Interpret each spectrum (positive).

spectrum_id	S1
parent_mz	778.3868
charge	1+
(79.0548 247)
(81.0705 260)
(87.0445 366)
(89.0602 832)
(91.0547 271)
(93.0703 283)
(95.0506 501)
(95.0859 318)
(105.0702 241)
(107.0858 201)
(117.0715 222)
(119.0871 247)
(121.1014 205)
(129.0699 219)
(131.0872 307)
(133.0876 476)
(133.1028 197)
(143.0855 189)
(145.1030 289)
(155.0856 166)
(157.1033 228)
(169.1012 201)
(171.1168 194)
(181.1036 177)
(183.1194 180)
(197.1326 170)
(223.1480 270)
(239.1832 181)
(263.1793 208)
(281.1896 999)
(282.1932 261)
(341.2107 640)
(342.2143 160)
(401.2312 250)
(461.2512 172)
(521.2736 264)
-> Tentative composition C36H60NO17+. RT 300 s.
Assigned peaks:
- 521.2736 = C28H41O9+
- 461.2512 = C26H37O7+
- 401.2312 = C24H33O5+
- 341.2107 = C22H29O3+
- 281.1896 = C20H25O+
- 263.1793 = C20H23+
- 223.1480 = C17H19+
- 197.1326 = C15H17+
- 171.1168 = C13H15+
- 169.1012 = C13H13+
- 155.0856 = C12H11+
- 143.0855 = C11H11+
- 129.0699 = C10H9+
- 121.1014 = C9H13+
- 107.0858 = C8H11+
- 105.0702 = C8H9+
- 95.0859 = C7H11+
- 93.0703 = C7H9+
- 91.0547 = C7H7+
- 89.0602 = C4H9O2+
- 87.0445 = C4H7O2+
- 81.0705 = C6H9+
- 79.0548 = C6H7+

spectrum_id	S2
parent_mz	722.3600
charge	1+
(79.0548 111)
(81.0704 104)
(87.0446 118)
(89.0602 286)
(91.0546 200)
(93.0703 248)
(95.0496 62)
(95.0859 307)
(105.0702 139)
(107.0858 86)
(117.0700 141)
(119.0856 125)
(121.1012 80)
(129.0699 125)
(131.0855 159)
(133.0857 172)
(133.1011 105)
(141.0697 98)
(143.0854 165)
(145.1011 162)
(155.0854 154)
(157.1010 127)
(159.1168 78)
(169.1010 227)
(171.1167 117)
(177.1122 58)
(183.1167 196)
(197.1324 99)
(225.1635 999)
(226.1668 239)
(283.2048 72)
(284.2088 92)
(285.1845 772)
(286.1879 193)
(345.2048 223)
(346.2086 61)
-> Low-mass fragments fit 171.1167 C13H15+, 169.1010 C13H13+, 159.1168 C12H15+, 157.1010 C12H13+, 155.0854 C12H11+, 145.1011 C11H13+, 143.0854 C11H11+, 141.0697 C11H9+, 131.0855 C10H11+, 129.0699 C10H9+, 121.1012 C9H13+, 119.0856 C9H11+, 117.0700 C9H9+, 107.0858 C8H11+, 105.0702 C8H9+, 95.0859 C7H11+, 93.0703 C7H9+, 91.0546 C7H7+, 89.0602 C4H9O2+, 87.0446 C4H7O2+, 81.0704 C6H9+, 79.0548 C6H7+. No formula scored well. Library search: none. RT 301 s.

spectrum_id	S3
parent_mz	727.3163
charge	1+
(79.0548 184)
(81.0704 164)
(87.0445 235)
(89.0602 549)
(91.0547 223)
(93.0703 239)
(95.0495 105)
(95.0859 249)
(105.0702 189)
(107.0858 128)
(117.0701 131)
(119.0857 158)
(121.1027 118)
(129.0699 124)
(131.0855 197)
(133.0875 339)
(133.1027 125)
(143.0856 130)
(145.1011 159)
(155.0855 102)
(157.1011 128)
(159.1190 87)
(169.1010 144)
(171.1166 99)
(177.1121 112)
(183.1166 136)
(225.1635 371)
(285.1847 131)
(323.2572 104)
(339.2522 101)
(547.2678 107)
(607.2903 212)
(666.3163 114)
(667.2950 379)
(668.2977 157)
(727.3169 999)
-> Losses from the precursor: C2H4O2 to 667.2950. Low-mass fragments fit 171.1166 C13H15+, 169.1010 C13H13+, 157.1011 C12H13+, 155.0855 C12H11+, 145.1011 C11H13+, 143.0856 C11H11+, 131.0855 C10H11+, 129.0699 C10H9+, 119.0857 C9H11+, 117.0701 C9H9+, 107.0858 C8H11+, 105.0702 C8H9+, 95.0859 C7H11+, 93.0703 C7H9+, 91.0547 C7H7+, 89.0602 C4H9O2+, 87.0445 C4H7O2+, 81.0704 C6H9+, 79.0548 C6H7+. Tentative formulas, best first: C30H51N2O18+ (94% of fragment height). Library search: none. RT 301 s.

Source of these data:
Organism or sample type: Homo sapiens
MS platform: Q Exactive
Preparation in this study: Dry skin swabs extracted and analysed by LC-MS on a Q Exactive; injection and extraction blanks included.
This injection: clinical group: pre rupture; time: 0 days since placement; material: skin swab, left hip (dry swab)
Data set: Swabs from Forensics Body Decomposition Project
